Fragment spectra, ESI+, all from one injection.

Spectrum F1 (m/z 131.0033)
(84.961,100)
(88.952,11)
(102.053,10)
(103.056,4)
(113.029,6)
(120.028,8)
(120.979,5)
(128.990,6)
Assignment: Reads as inorganic or metal-containing ion. A better scan would help confirm this. Confidence 0.65. tR 1.4 min.

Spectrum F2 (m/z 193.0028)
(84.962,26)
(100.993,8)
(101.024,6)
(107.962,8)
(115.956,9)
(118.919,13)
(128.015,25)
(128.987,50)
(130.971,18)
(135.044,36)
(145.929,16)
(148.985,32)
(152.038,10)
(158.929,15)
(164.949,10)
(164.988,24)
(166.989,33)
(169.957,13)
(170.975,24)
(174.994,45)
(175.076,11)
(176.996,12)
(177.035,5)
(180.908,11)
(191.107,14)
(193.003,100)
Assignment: Reads as inorganic or metal-containing ion. Confidence 0.65. tR 1.4 min.

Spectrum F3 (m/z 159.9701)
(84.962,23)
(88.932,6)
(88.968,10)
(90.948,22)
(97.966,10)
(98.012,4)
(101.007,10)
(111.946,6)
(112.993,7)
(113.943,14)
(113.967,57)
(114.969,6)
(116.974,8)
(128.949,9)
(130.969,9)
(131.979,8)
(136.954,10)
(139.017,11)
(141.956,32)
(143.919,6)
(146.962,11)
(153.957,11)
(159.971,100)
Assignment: Reads as inorganic or metal-containing ion. Confidence 0.65. tR 1.7 min.

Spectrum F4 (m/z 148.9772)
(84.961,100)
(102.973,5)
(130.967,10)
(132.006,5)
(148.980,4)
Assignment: Likely iron adduct ion: FeC2H7NO3+. Confidence 0.96. tR 1.7 min.

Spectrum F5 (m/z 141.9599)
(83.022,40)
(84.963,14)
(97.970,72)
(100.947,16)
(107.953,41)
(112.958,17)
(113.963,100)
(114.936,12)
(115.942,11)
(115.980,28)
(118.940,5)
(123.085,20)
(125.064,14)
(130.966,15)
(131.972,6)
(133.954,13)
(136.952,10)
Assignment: Reads as inorganic or metal-containing ion. Confidence 0.65. tR 1.7 min.

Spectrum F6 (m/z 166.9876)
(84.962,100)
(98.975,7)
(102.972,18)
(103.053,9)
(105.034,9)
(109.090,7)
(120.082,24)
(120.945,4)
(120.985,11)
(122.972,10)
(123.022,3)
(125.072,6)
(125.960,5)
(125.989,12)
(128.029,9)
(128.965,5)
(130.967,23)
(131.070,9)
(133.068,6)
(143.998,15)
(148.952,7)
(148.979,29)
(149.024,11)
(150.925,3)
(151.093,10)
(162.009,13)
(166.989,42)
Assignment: Reads as inorganic or metal-containing ion. A better scan would help confirm this. Confidence 0.78. tR 1.8 min.

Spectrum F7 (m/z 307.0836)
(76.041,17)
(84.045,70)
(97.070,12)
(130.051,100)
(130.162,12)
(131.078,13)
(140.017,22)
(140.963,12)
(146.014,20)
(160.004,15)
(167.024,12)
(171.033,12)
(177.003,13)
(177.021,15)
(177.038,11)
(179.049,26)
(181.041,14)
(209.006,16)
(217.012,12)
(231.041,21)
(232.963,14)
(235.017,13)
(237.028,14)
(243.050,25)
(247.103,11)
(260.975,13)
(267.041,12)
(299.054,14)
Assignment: No confident formula. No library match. tR 1.8 min.

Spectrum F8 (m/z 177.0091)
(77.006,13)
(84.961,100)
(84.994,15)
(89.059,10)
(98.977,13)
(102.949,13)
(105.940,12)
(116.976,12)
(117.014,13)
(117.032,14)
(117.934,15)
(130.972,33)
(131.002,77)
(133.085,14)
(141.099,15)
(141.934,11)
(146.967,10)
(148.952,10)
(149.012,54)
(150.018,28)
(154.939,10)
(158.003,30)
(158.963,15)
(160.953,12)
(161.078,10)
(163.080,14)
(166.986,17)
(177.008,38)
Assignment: Likely iron adduct ion: FeC4H11NO3+. A better scan would help confirm this. Confidence 0.78. tR 1.9 min.

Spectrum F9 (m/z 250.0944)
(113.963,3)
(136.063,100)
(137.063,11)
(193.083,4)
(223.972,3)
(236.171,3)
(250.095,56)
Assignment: Ion C10H12N5O3+, likely [M+H]+ of C10H11N5O3; structure open. A better scan would help confirm this. Confidence 0.71. tR 1.9 min.
Fragment ions: 136.063 = C5H6N5+; 250.095 = C10H12N5O3+ (precursor)

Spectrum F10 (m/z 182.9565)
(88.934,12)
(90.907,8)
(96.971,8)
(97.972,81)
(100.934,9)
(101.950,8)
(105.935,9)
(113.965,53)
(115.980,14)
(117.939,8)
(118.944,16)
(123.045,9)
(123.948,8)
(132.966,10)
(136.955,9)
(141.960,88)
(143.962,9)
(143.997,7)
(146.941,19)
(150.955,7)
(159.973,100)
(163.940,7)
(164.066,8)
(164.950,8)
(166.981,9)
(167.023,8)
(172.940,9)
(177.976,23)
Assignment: Reads as inorganic or metal-containing ion. Confidence 0.80. tR 2.0 min.

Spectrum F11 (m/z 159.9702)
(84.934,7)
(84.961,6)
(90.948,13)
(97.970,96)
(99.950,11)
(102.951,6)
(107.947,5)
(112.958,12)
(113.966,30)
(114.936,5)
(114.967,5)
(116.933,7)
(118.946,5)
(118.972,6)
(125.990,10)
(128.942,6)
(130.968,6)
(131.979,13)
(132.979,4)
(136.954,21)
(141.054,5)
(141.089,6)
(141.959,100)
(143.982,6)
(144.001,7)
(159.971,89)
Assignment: Reads as inorganic or metal-containing ion. Confidence 0.80. tR 2.1 min.

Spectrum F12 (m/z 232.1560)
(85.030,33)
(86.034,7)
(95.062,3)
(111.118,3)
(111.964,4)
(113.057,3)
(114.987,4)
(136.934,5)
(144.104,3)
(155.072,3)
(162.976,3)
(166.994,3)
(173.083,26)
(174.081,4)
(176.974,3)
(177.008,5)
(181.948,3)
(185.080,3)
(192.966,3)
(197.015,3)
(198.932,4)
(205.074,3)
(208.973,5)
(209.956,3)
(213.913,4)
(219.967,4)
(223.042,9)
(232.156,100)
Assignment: Ion formula probably C11H22NO4+. tR 2.2 min.

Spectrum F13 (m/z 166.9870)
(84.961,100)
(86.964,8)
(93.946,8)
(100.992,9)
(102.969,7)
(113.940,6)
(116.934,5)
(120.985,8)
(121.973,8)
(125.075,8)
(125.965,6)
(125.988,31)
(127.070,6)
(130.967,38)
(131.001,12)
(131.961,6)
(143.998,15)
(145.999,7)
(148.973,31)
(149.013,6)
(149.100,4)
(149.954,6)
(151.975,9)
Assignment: Reads as inorganic or metal-containing ion. Confidence 0.80. tR 2.2 min.

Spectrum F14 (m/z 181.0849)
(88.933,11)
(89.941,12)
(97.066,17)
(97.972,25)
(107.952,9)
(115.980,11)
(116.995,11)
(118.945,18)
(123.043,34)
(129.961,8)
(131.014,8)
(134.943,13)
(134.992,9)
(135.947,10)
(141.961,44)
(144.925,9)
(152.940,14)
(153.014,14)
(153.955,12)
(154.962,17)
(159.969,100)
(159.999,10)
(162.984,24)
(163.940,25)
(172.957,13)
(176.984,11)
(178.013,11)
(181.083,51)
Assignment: Reads as inorganic or metal-containing ion. A better scan would help confirm this. Confidence 0.75. tR 2.3 min.

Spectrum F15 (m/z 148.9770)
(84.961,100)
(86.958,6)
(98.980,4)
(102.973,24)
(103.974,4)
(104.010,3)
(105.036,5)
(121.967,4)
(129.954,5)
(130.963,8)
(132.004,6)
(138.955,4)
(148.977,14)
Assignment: Likely iron adduct ion: FeC2H7NO3+. Confidence 0.96. tR 2.3 min.

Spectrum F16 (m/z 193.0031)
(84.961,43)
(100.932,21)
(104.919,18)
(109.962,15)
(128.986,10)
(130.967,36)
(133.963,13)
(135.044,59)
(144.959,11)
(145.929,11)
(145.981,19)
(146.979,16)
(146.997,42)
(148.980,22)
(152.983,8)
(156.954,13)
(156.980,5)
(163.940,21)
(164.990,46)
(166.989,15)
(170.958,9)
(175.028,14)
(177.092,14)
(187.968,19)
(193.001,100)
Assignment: Reads as inorganic or metal-containing ion. Confidence 0.65. tR 2.3 min.

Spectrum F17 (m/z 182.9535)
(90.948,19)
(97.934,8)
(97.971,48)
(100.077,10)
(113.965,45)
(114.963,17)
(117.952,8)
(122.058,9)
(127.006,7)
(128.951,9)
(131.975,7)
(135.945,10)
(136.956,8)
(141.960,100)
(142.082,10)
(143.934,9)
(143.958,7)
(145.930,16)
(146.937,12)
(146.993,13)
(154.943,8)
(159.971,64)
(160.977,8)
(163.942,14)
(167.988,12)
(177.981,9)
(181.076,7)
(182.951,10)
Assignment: Reads as inorganic or metal-containing ion. Confidence 0.80. tR 2.3 min.

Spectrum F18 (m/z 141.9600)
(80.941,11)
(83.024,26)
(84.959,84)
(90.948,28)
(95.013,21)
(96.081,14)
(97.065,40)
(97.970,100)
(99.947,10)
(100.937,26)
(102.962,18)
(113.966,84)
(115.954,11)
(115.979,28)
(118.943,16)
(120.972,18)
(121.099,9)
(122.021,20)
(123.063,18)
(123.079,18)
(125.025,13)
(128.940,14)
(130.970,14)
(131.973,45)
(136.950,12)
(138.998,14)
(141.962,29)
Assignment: Reads as inorganic or metal-containing ion. Confidence 0.65. tR 2.3 min.

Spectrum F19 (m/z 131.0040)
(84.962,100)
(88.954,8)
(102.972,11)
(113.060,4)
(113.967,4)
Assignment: Reads as inorganic or metal-containing ion. Confidence 0.80. tR 2.4 min.

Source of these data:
Species: Mus musculus
Mass spectrometer: maXis 4G
Preparation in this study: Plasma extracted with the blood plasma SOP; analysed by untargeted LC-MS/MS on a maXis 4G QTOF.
Sample metadata: group: specific-pathogen-free mouse
Data set: Nobel twin study blood plasma
